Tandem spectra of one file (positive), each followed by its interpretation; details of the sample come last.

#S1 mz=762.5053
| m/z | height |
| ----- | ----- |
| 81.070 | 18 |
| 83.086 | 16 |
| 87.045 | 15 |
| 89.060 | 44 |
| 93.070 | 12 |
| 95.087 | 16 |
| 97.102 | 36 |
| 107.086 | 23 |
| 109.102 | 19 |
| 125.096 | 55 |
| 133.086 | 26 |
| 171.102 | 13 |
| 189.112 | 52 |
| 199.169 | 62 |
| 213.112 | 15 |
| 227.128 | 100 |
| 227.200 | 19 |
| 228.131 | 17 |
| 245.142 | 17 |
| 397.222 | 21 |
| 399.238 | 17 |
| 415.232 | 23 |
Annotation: Small ions: 171.102 C9H15O3+, 133.086 C6H13O3+, 125.096 C8H13O+, 109.102 C8H13+, 107.086 C8H11+, 97.102 C7H13+, 93.070 C7H9+, 89.060 C4H9O2+, 87.045 C4H7O2+, 83.086 C6H11+, 81.070 C6H9+. Often a marker: 133.086 (polyethylene glycol unit), 89.060 (polyethylene glycol unit); isomers are possible. RT = 306 s

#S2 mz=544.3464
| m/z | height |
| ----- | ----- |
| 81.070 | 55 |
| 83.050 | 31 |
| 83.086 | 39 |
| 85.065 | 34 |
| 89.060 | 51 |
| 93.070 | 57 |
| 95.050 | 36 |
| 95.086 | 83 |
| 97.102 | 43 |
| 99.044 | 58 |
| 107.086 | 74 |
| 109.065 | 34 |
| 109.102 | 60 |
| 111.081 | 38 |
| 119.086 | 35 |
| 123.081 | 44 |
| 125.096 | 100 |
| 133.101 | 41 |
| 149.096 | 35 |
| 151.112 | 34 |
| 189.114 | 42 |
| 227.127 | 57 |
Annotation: Small ions: 151.112 C10H15O+, 149.096 C10H13O+, 133.101 C10H13+, 125.096 C8H13O+, 123.081 C8H11O+, 119.086 C9H11+, 111.081 C7H11O+, 109.102 C8H13+, 109.065 C7H9O+, 107.086 C8H11+, 99.044 C5H7O2+, 97.102 C7H13+, 95.086 C7H11+, 95.050 C6H7O+, 93.070 C7H9+, 89.060 C4H9O2+, 85.065 C5H9O+, 83.086 C6H11+, 83.050 C5H7O+, 81.070 C6H9+. Often a marker: 89.060 (polyethylene glycol unit); isomers are possible. Formula candidates: C28H50NO9+ (score 0.38, explains 95%). RT = 301 s

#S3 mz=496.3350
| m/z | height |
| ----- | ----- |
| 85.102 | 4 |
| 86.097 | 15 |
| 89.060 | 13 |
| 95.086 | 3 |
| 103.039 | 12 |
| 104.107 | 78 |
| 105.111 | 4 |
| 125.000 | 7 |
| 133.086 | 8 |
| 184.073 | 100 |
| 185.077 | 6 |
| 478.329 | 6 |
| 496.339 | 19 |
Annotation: Small ions: 133.086 C6H13O3+, 104.107 C5H14NO+, 103.039 C4H7O3+, 89.060 C4H9O2+, 86.097 C5H12N+. Often a marker: 104.107 (choline); isomers are possible. RT = 313 s

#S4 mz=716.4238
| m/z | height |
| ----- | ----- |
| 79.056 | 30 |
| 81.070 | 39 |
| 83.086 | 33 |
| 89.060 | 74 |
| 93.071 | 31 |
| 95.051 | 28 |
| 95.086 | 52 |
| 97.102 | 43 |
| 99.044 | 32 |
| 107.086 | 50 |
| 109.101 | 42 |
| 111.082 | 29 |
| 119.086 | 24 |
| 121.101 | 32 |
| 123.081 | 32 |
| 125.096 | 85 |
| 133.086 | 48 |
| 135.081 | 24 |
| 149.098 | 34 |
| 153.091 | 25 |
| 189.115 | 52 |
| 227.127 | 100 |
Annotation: Small ions: 135.081 C9H11O+, 133.086 C6H13O3+, 125.096 C8H13O+, 123.081 C8H11O+, 121.101 C9H13+, 119.086 C9H11+, 109.101 C8H13+, 107.086 C8H11+, 99.044 C5H7O2+, 97.102 C7H13+, 95.086 C7H11+, 89.060 C4H9O2+, 83.086 C6H11+, 81.070 C6H9+. Often a marker: 133.086 (polyethylene glycol unit), 89.060 (polyethylene glycol unit); isomers are possible. RT = 302 s

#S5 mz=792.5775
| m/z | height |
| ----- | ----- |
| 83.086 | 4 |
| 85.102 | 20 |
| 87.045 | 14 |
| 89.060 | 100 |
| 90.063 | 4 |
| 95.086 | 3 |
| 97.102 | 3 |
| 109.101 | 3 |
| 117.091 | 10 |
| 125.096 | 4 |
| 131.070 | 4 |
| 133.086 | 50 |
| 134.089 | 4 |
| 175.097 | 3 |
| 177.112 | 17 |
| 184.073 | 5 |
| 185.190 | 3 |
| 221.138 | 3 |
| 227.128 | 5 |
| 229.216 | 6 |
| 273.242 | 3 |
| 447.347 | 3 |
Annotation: Small ions: 133.086 C6H13O3+, 117.091 C6H13O2+, 89.060 C4H9O2+, 87.045 C4H7O2+, 85.102 C6H13+. Often a marker: 133.086 (polyethylene glycol unit), 89.060 (polyethylene glycol unit); isomers are possible. RT = 318 s

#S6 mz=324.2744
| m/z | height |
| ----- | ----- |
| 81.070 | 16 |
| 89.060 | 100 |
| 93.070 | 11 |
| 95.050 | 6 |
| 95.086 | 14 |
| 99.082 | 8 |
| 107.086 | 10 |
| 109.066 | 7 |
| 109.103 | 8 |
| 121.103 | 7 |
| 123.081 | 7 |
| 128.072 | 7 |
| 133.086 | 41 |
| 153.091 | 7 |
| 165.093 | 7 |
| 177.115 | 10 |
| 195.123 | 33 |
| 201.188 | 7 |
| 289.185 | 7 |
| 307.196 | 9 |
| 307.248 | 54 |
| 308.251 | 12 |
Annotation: Tentatively CCCCCCCCOCCOCCOCCOCCO (C16H34O5, [M+NH4]+). Likely class: Organooxygen compounds. RT = 289 s.
Candidates for C16H34O5 [M+NH4]+, with the chance of each: CCCCCCCCOCCOCCOCCOCCO, p=61%; not listed, p=39%
Assigned peaks: 81.070: C6H9+; 89.060: C4H9O2+; 93.070: C7H9+; 95.050: C6H7O+; 95.086: C7H11+; 107.086: C8H11+; 123.081: C8H11O+; 133.086: C6H13O3+ (loss of C10H25NO2); 153.091: C9H13O2+ (loss of C7H25NO3); 195.123: C8H19O5+ (loss of C8H19N); 307.248: C16H35O5+ (loss of NH3)

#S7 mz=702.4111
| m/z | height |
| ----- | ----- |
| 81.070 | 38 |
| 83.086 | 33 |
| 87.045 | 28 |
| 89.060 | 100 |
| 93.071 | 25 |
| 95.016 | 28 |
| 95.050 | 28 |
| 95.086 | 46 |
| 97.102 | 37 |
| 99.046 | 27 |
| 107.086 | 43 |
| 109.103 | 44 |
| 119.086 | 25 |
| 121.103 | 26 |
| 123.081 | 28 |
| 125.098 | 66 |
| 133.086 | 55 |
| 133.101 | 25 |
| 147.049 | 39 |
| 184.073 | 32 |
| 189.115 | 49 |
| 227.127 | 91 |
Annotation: Small ions: 133.101 C10H13+, 133.086 C6H13O3+, 123.081 C8H11O+, 119.086 C9H11+, 107.086 C8H11+, 97.102 C7H13+, 95.086 C7H11+, 95.050 C6H7O+, 89.060 C4H9O2+, 87.045 C4H7O2+, 83.086 C6H11+, 81.070 C6H9+. Often a marker: 133.086 (polyethylene glycol unit), 89.060 (polyethylene glycol unit); isomers are possible. RT = 300 s

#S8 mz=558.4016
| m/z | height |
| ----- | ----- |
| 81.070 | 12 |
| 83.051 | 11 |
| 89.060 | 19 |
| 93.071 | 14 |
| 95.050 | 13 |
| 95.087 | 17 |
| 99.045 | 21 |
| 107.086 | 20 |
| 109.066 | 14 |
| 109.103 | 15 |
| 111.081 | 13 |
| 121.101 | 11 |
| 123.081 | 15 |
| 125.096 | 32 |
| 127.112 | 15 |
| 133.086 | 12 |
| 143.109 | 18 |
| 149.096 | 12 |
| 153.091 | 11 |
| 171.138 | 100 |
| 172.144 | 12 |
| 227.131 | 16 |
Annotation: Small ions: 149.096 C10H13O+, 133.086 C6H13O3+, 127.112 C8H15O+, 125.096 C8H13O+, 123.081 C8H11O+, 121.101 C9H13+, 111.081 C7H11O+, 107.086 C8H11+, 99.045 C5H7O2+, 95.050 C6H7O+, 89.060 C4H9O2+, 81.070 C6H9+. Often a marker: 89.060 (polyethylene glycol unit); isomers are possible. RT = 278 s

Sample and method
Source given for the study: environmental samples
Mass spectrometer: Q-Exactive
Preparation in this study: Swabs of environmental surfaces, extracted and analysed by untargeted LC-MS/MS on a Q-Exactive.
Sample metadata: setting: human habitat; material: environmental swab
Data set: MS Human Habitat Group 2
